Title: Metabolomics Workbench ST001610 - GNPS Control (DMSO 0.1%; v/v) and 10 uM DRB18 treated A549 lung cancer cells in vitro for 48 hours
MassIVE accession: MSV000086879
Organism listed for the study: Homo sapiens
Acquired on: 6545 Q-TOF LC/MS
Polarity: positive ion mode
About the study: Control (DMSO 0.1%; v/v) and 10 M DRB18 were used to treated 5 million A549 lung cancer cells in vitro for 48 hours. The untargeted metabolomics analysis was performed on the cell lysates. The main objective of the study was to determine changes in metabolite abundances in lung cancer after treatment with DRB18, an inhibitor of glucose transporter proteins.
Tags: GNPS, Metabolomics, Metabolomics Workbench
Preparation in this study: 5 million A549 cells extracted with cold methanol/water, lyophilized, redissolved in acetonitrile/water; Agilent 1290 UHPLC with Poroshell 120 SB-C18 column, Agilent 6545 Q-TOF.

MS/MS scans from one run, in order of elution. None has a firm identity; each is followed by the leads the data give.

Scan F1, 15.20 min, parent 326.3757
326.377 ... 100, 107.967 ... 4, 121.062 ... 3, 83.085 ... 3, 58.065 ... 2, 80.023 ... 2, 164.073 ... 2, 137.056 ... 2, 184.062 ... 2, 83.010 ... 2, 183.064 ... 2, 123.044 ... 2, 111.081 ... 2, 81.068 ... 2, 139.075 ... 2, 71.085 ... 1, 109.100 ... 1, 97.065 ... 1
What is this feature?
Ion formula probably C22H48N+.

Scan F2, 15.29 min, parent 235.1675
235.169 ... 100 (precursor), 179.107 ... 51 (C11H15O2+ (loss of C4H8)), 57.069 ... 45 (C4H9+), 123.041 ... 11, 165.088 ... 9, 180.105 ... 9, 57.034 ... 9 (C3H5O+), 193.083 ... 8, 147.077 ... 7, 111.042 ... 7, 152.111 ... 7, 99.079 ... 6, 109.100 ... 6 (C8H13+), 112.085 ... 6, 118.083 ... 6, 218.149 ... 6, 121.104 ... 6, 177.090 ... 5 (C11H13O2+ (loss of C4H10))
What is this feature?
Likely formula C15H22O2 ([M+H]+, ion C15H23O2+).
Ranked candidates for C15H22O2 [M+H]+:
3,5-Ditert-butyl-4-hydroxybenzaldehyde, CC(C)(C)c1cc(C=O)cc(C(C)(C)C)c1O, p=0.26
3,5-Di-tert-butylsalicylaldehyde, CC(C)(C)c1cc(C=O)c(O)c(C(C)(C)C)c1, p=0.14
Petasol, C=C(C)C1CC2(C)C(=CC1=O)CCC(O)C2C, p=0.08
none of these, p=0.52

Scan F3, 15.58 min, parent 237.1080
113.060 ... 100 (C6H9O2+), 123.040 ... 97, 69.070 ... 90 (C5H9+), 83.086 ... 85 (C6H11+), 123.080 ... 85 (C8H11O+), 57.032 ... 78 (C3H5O+), 163.144 ... 76, 109.100 ... 71 (C8H13+), 123.116 ... 61 (C9H15+), 90.978 ... 56, 71.083 ... 51, 85.100 ... 49 (C6H13+), 135.119 ... 44, 183.906 ... 38, 177.125 ... 37, 151.109 ... 35 (C8H16NaO+ (loss of C3H2O3)), 196.132 ... 35, 139.001 ... 34 (C4H4NaO4+ (loss of C7H14))
Annotation?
Likely formula C11H18O4 ([M+Na]+, ion C11H18NaO4+). Another ion of the same compound would help confirm this.

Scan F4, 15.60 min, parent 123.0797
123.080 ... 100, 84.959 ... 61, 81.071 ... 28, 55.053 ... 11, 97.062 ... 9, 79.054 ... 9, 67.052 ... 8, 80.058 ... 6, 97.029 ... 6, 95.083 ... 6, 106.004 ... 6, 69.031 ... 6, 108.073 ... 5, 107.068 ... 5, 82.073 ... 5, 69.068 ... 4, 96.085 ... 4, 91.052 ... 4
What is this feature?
Ion formula C8H11O+; adduct and structure open. May be an in-source fragment.

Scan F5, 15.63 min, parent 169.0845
109.064 ... 100 (C7H9O+ (loss of C2H4O2)), 81.069 ... 99 (C6H9+ (loss of C3H4O3)), 111.045 ... 44, 111.081 ... 41 (C7H11O+ (loss of C2H2O2)), 55.054 ... 40 (C4H7+), 57.070 ... 39 (C4H9+), 67.052 ... 26, 83.086 ... 24 (C6H11+ (loss of C3H2O3)), 110.066 ... 23, 125.095 ... 23 (C8H13O+ (loss of CO2)), 69.068 ... 20, 127.075 ... 18 (C7H11O2+ (loss of C2H2O)), 71.049 ... 18 (C4H7O+ (loss of C5H6O2)), 97.064 ... 14 (C6H9O+ (loss of C3H4O2)), 55.934 ... 13, 84.956 ... 12, 123.079 ... 12 (C8H11O+ (loss of CH2O2)), 80.053 ... 10
Best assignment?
Ion formula probably C9H13O3+. The call may need more than this one scan.

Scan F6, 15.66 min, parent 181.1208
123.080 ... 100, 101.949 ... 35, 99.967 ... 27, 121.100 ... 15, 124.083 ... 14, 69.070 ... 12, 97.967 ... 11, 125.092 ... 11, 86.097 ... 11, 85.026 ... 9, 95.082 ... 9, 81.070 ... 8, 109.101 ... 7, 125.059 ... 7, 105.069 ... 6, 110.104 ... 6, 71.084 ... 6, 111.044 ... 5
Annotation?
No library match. No formula scored well. Losses from the precursor: C2H4O2 to 121.100. Low-mass fragments fit 109.101 C8H13+, 86.097 C5H12N+, 81.070 C6H9+, 69.070 C5H9+.

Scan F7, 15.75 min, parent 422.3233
363.247 ... 100 (C20H36NaO4+ (loss of C3H9N)), 85.028 ... 66 (C4H5O2+), 107.010 ... 57 (C4H4NaO2+), 364.257 ... 47, 95.084 ... 42, 59.048 ... 27 (C3H7O+), 60.081 ... 25 (C3H10N+), 123.038 ... 24, 97.061 ... 22 (C4H10NaO+), 137.056 ... 21, 103.058 ... 20, 166.088 ... 19, 74.096 ... 17 (C4H12N+), 123.078 ... 17 (C6H12NaO+), 144.105 ... 17, 348.255 ... 17, 113.058 ... 16 (C6H9O2+), 267.082 ... 16
What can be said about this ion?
Likely formula C23H45NO4 ([M+Na]+, ion C23H45NNaO4+). Likely class: Fatty Acyls. Another ion of the same compound would help confirm this.

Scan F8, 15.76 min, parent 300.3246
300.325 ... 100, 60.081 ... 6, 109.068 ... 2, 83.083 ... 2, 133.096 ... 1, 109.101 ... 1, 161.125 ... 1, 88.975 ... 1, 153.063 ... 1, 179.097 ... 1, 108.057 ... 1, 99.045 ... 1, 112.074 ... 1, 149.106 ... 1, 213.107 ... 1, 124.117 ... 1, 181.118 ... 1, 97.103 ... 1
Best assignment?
Ion formula probably C19H42NO+.

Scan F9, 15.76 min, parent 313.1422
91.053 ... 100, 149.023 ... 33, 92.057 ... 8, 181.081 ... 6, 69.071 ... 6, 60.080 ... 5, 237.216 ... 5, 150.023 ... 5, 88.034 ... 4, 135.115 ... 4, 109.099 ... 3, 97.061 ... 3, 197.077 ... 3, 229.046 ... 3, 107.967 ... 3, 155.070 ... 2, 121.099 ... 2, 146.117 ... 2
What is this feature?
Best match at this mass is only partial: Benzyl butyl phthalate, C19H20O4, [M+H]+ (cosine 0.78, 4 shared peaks). No formula scored well. Low-mass fragments fit 69.071 C5H9+, 60.080 C3H10N+.

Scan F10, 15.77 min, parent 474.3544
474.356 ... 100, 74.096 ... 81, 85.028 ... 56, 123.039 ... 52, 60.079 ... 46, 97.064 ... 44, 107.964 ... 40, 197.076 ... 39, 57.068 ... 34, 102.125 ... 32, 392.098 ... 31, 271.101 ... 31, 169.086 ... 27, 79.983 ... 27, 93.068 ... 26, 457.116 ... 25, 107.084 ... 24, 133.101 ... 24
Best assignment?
Ion formula probably C29H48NO4+. Much of the strong signal is not assigned to this ion.

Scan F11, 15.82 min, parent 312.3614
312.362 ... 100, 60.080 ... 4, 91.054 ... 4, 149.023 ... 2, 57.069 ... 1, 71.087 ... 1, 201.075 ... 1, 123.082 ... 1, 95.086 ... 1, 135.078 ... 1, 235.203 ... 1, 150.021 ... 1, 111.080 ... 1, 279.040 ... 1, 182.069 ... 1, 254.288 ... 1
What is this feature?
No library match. No formula scored well. Low-mass fragments fit 95.086 C7H11+, 91.054 C7H7+, 60.080 C3H10N+, 57.069 C4H9+.

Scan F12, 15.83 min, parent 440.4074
440.408 ... 100 (precursor), 340.320 ... 60 (C21H42NO2+), 62.059 ... 23 (C2H8NO+), 300.290 ... 23 (C18H38NO2+), 85.028 ... 19 (C4H5O2+), 283.261 ... 19 (C18H35O2+), 58.065 ... 14 (C3H8N+), 341.324 ... 14, 85.065 ... 10 (C5H9O+), 74.096 ... 8 (C4H12N+), 60.081 ... 6 (C3H10N+), 145.049 ... 5, 123.115 ... 5, 357.146 ... 5, 123.041 ... 5, 93.030 ... 5, 301.295 ... 5, 83.084 ... 4
Annotation?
Ion formula probably C27H54NO3+.

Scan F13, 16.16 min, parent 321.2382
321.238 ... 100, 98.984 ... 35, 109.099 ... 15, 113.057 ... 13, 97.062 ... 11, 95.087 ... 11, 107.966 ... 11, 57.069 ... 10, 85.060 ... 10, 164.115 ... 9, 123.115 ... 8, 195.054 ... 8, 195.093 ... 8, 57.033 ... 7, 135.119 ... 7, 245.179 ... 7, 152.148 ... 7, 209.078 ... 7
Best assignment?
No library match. No formula scored well. Low-mass fragments fit 57.069 C4H9+, 57.033 C3H5O+.

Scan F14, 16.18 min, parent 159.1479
75.055 ... 100 (C2H7N2O+ (loss of C6H12)), 159.150 ... 77 (precursor), 117.101 ... 62 (C5H13N2O+ (loss of C3H6)), 69.068 ... 13, 100.956 ... 13, 116.057 ... 10, 119.103 ... 8, 92.064 ... 8, 100.074 ... 8, 119.085 ... 8, 77.062 ... 8, 59.047 ... 7, 101.055 ... 7, 85.026 ... 7, 55.054 ... 7 (C4H7+), 76.061 ... 6, 77.933 ... 6, 98.961 ... 5
Annotation?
Likely formula C8H18N2O ([M+H]+, ion C8H19N2O+).
Ranked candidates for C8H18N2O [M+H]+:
N-[methyl(propyl)amino]-N-propylformamide, CCCN(C)N(C=O)CCC, p=0.09
N,N'-di(propan-2-yl)acetohydrazide, CC(=O)N(NC(C)C)C(C)C, p=0.04
methyl N,N'-di(propan-2-yl)carbamimidate, COC(=NC(C)C)NC(C)C, p=0.04
none of these, p=0.83

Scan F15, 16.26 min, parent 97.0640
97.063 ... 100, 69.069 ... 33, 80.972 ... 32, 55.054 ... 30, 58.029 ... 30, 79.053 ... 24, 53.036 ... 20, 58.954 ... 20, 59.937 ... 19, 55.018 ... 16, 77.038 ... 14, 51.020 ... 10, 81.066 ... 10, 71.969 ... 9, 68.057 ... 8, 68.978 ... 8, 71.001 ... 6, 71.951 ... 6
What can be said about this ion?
Ion formula C6H9O+; adduct and structure open.

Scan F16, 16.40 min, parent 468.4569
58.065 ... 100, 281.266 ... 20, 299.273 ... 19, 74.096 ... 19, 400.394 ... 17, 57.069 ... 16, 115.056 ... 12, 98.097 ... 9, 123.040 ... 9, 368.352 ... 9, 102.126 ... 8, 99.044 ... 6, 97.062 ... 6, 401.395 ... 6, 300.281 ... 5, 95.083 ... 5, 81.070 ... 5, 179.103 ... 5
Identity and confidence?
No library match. Formula candidates: C33H58N+, score 0.51. If right, neutral C33H57N, [M+H]+. Assuming C33H58N+: fragment formulas: 400.394 C28H50N+, 299.273 C22H35+, 98.097 C6H12N+, 81.070 C6H9+, 74.096 C4H12N+, 58.065 C3H8N+, 57.069 C4H9+. Losses from the precursor: C5H8 to 400.394.

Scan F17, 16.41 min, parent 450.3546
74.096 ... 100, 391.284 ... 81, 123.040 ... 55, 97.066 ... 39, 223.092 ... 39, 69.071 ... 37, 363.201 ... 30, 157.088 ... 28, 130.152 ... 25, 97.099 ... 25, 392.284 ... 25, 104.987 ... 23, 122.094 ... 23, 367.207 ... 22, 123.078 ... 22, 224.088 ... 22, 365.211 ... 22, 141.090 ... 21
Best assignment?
Ion formula probably C27H48NO4+. Much of the strong signal is not assigned to this ion.

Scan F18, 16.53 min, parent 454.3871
85.027 ... 100 (C4H5O2+), 454.389 ... 66 (precursor), 60.081 ... 30 (C3H10N+), 57.068 ... 20, 89.060 ... 16, 85.100 ... 14 (C6H13+), 371.161 ... 12, 395.309 ... 10, 102.126 ... 9, 123.040 ... 9, 299.270 ... 8, 281.262 ... 8, 209.076 ... 7, 61.081 ... 6, 101.039 ... 6 (C8H5+), 86.033 ... 6, 74.094 ... 6, 71.084 ... 5
What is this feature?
Ion formula probably C27H52NO4+.

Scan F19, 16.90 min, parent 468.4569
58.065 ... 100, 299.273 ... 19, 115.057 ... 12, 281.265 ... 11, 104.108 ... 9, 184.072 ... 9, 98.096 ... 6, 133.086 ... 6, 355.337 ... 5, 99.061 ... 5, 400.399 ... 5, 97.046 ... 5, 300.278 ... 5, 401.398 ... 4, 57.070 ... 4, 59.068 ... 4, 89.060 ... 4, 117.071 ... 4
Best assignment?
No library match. Formula candidates: C33H58N+, score 0.23. Low-mass fragments fit 133.086 C6H13O3+, 104.108 C5H14NO+, 98.096 C6H12N+, 58.065 C3H8N+.

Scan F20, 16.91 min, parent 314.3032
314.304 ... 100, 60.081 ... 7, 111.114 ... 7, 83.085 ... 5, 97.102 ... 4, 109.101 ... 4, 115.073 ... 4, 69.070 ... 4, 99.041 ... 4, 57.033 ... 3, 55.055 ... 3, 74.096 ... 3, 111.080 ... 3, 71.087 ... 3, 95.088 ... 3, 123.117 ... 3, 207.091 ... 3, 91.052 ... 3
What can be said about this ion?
Ion formula probably C19H40NO2+.

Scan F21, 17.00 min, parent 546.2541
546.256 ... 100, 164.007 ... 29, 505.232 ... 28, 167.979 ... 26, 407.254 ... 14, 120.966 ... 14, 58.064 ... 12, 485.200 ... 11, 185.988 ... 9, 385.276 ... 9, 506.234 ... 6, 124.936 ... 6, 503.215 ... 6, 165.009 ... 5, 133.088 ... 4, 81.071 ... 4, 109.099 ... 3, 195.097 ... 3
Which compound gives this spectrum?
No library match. No formula scored well. Low-mass fragments fit 58.064 C3H8N+.

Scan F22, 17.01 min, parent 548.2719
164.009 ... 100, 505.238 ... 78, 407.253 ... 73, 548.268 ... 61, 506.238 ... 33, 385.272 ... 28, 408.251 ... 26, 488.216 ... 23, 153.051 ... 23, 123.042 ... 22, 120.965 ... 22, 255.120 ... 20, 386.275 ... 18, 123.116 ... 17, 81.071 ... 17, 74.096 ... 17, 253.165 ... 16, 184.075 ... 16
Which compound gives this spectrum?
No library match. No formula scored well. Losses from the precursor: C2H8NO4P to 407.253. Low-mass fragments fit 123.116 C9H15+, 74.096 C4H12N+.

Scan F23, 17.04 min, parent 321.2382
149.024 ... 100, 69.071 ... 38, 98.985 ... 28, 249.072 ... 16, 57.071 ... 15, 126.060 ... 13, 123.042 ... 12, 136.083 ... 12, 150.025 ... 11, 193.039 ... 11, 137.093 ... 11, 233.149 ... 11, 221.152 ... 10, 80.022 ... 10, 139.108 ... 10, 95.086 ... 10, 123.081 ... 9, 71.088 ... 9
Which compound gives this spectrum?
Ion formula probably C18H34NaO3+.

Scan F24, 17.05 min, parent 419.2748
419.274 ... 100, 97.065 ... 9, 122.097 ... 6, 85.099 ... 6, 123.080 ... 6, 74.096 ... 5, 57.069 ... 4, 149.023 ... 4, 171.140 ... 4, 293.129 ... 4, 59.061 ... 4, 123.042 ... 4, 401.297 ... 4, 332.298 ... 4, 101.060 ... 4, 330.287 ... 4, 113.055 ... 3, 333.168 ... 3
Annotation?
Ion formula probably C23H40NaO5+.

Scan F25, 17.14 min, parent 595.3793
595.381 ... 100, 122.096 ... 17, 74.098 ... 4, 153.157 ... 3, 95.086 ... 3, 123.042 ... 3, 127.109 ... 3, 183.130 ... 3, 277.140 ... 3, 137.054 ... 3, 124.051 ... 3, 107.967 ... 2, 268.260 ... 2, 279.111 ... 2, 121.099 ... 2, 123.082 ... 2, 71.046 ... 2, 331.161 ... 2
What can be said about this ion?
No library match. No formula scored well. Low-mass fragments fit 122.096 C8H12N+, 95.086 C7H11+.
